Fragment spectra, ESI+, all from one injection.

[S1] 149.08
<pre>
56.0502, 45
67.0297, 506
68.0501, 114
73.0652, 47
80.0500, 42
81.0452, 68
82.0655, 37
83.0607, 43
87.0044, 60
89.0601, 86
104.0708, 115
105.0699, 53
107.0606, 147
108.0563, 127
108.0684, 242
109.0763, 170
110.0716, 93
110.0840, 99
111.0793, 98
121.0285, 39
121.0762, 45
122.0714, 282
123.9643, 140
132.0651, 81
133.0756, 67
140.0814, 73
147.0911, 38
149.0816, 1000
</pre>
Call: By mass alone: 110.0716 C5H8N3+, 104.0708 C4H10NO2+, 89.0601 C4H9O2+, 83.0607 C4H7N2+, 82.0655 C5H8N+, 81.0452 C4H5N2+, 80.0500 C5H6N+, 73.0652 C4H9O+, 68.0501 C4H6N+, 67.0297 C3H3N2+, 56.0502 C3H6N+. Commonly read as 110.0716 (histidine immonium), 89.0601 (polyethylene glycol unit), though other structures fit. Formula: undetermined. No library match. It comes off at 18.6 min.

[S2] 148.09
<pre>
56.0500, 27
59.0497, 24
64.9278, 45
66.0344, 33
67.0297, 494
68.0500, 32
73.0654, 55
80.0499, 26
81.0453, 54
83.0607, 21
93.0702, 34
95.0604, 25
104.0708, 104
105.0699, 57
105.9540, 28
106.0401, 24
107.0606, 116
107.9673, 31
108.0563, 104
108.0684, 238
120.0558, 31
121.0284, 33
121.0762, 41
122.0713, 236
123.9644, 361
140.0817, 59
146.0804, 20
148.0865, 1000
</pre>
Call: By mass alone: 105.0699 C8H9+, 93.0702 C7H9+, 56.0500 C3H6N+. Formula: undetermined. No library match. It comes off at 18.6 min.

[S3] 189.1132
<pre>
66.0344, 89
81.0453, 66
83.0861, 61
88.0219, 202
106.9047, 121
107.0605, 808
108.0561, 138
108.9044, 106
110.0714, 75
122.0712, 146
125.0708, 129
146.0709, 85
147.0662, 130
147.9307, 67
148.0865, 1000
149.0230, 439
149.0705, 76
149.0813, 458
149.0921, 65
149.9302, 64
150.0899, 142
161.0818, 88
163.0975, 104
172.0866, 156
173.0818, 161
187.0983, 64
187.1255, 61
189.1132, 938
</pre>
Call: By mass alone: 149.0813 C6H13O4+, 122.0712 C6H8N3+, 110.0714 C5H8N3+, 108.0561 C5H6N3+, 107.0605 C6H7N2+, 83.0861 C6H11+, 81.0453 C4H5N2+, 66.0344 C4H4N+. Formula: undetermined. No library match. It comes off at 18.6 min.

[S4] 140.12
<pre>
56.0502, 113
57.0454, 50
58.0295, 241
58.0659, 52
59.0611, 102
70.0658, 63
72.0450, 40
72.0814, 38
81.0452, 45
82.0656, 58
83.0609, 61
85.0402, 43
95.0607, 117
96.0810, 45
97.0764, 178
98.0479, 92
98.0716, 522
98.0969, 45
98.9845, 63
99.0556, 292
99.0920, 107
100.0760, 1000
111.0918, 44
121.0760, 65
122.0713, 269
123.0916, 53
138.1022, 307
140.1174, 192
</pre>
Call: By mass alone: 123.0916 C7H11N2+, 99.0920 C5H11N2+, 98.0716 C4H8N3+, 97.0764 C5H9N2+, 95.0607 C5H7N2+, 83.0609 C4H7N2+, 82.0656 C5H8N+, 70.0658 C4H8N+, 59.0611 C2H7N2+, 58.0659 C3H8N+, 56.0502 C3H6N+. Formula: undetermined. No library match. It comes off at 18.6 min.

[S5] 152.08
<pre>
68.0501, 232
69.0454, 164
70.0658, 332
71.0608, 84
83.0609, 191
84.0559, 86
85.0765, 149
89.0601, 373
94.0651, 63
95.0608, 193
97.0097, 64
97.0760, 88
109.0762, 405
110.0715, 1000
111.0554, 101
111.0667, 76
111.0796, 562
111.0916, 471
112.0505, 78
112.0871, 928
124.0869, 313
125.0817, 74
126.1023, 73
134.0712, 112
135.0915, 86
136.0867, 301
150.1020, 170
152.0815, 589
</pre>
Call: By mass alone: 134.0712 C7H8N3+, 124.0869 C6H10N3+, 112.0871 C5H10N3+, 112.0505 C4H6N3O+, 111.0667 C4H7N4+, 111.0554 C5H7N2O+, 110.0715 C5H8N3+, 97.0760 C5H9N2+, 94.0651 C6H8N+, 89.0601 C4H9O2+, 85.0765 C4H9N2+, 84.0559 C3H6N3+, 83.0609 C4H7N2+, 71.0608 C3H7N2+, 70.0658 C4H8N+, 69.0454 C3H5N2+, 68.0501 C4H6N+. Commonly read as 110.0715 (histidine immonium), 89.0601 (polyethylene glycol unit), 70.0658 (proline immonium), though other structures fit. Formula: undetermined. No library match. It comes off at 18.6 min.

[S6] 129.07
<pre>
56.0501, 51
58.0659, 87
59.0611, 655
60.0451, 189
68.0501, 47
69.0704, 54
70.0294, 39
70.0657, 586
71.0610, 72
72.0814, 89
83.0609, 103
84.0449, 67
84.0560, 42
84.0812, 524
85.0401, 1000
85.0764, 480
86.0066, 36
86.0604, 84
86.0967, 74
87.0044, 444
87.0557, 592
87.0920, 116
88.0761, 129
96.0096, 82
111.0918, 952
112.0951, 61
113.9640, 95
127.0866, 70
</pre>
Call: Formula: undetermined. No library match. It comes off at 18.6 min.

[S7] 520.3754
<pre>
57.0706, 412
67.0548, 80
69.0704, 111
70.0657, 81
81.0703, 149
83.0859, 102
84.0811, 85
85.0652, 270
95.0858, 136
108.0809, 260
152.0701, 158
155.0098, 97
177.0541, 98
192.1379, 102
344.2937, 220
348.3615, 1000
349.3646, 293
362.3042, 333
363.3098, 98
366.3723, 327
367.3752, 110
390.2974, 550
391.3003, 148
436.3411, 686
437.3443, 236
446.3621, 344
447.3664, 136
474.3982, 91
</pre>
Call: By mass alone: 108.0809 C7H10N+, 95.0858 C7H11+, 85.0652 C5H9O+, 84.0811 C5H10N+, 83.0859 C6H11+, 81.0703 C6H9+, 70.0657 C4H8N+, 69.0704 C5H9+, 67.0548 C5H7+, 57.0706 C4H9+. Formula: undetermined. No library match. It comes off at 18.6 min.

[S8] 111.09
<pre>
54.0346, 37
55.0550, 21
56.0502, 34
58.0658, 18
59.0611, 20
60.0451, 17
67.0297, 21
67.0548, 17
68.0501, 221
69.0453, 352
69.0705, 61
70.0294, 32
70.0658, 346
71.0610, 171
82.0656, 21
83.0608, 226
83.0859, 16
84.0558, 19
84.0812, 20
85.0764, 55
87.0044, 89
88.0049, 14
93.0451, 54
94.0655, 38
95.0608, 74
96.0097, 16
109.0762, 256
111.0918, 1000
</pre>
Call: By mass alone: 109.0762 C6H9N2+, 59.0611 C2H7N2+, 58.0658 C3H8N+. Formula: undetermined. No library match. It comes off at 18.6 min.

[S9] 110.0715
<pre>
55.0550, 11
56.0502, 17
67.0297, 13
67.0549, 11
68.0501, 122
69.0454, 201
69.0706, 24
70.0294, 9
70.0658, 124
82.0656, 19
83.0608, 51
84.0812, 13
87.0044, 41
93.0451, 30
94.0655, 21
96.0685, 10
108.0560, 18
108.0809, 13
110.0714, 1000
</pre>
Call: By mass alone: 108.0560 C5H6N3+, 93.0451 C5H5N2+, 83.0608 C4H7N2+, 82.0656 C5H8N+, 69.0706 C5H9+, 69.0454 C3H5N2+, 68.0501 C4H6N+, 67.0549 C5H7+, 67.0297 C3H3N2+, 56.0502 C3H6N+, 55.0550 C4H7+. Formula: undetermined. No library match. It comes off at 18.6 min.

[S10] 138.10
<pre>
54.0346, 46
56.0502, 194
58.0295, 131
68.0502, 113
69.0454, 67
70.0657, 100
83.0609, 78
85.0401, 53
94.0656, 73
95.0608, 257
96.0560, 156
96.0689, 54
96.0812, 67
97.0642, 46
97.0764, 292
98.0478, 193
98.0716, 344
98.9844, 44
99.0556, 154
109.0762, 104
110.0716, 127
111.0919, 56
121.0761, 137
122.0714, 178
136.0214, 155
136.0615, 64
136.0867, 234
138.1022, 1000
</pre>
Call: By mass alone: 70.0657 C4H8N+, 56.0502 C3H6N+. Commonly read as 70.0657 (proline immonium), though other structures fit. Formula: undetermined. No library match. It comes off at 18.6 min.

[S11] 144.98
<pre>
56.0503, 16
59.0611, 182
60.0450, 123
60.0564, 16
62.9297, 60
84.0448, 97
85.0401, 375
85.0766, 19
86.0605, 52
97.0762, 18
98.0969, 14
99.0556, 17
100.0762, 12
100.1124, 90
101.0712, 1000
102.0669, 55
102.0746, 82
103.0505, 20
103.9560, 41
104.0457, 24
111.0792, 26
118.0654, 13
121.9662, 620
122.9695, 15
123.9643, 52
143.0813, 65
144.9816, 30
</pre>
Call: Formula: undetermined. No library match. It comes off at 18.6 min.

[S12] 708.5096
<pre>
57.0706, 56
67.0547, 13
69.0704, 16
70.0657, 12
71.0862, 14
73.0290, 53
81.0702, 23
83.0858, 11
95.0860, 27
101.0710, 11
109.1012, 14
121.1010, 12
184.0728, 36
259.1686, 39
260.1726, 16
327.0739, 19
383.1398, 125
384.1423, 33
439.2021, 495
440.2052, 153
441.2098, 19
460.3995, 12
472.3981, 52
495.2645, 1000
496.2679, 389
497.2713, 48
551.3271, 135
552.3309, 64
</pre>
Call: By mass alone: 73.0290 C3H5O2+, 57.0706 C4H9+. Formula: undetermined. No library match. It comes off at 18.6 min.

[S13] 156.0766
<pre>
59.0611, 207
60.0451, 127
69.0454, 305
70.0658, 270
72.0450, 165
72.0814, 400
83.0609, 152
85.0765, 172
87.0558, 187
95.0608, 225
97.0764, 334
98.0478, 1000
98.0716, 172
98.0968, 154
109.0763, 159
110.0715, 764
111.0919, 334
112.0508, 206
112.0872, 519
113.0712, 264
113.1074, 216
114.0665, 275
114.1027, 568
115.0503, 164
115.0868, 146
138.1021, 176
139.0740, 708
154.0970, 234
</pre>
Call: By mass alone: 115.0503 C4H7N2O2+, 114.0665 C4H8N3O+, 113.0712 C5H9N2O+, 112.0872 C5H10N3+, 112.0508 C4H6N3O+, 110.0715 C5H8N3+, 109.0763 C6H9N2+, 98.0716 C4H8N3+, 97.0764 C5H9N2+, 95.0608 C5H7N2+, 87.0558 C3H7N2O+, 85.0765 C4H9N2+, 83.0609 C4H7N2+, 72.0814 C4H10N+, 72.0450 C3H6NO+, 70.0658 C4H8N+, 69.0454 C3H5N2+, 60.0451 C2H6NO+, 59.0611 C2H7N2+. Commonly read as 110.0715 (histidine immonium), 70.0658 (proline immonium), though other structures fit. Formula: undetermined. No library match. It comes off at 18.6 min.

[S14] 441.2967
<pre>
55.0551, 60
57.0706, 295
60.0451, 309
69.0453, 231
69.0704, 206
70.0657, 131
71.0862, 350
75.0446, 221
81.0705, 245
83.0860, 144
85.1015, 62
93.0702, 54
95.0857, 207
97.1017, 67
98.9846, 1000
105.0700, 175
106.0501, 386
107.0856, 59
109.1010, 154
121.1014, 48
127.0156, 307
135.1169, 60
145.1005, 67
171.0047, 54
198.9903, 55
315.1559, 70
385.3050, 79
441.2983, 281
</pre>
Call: By mass alone: 135.1169 C10H15+, 109.1010 C8H13+, 107.0856 C8H11+, 106.0501 C3H8NO3+, 105.0700 C8H9+, 97.1017 C7H13+, 95.0857 C7H11+, 93.0702 C7H9+, 85.1015 C6H13+, 83.0860 C6H11+, 81.0705 C6H9+, 75.0446 C3H7O2+, 71.0862 C5H11+, 70.0657 C4H8N+, 69.0704 C5H9+, 69.0453 C3H5N2+, 60.0451 C2H6NO+, 57.0706 C4H9+. Formula: undetermined. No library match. It comes off at 18.6 min.

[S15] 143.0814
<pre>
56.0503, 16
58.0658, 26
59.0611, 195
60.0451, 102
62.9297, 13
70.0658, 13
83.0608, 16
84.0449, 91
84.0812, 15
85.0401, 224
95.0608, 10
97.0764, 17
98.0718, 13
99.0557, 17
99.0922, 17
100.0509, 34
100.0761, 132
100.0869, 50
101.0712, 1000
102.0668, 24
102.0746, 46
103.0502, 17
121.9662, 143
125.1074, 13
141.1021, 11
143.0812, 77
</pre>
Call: By mass alone: 101.0712 C4H9N2O+, 100.0761 C5H10NO+, 85.0401 C3H5N2O+, 84.0449 C4H6NO+, 60.0451 C2H6NO+, 59.0611 C2H7N2+. Formula: undetermined. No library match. It comes off at 18.6 min.

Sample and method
Organism: Nostoc punctiforme
MS platform: Q Exactive
Preparation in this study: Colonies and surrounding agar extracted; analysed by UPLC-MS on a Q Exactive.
Medium: BG110 agar (no nitrogen)
Genotype: wild type
Extract: colony and surrounding agar
Strain: ATCC 29133 (PCC 73102)
Title: Nostoc punctiforme ATCC 29133
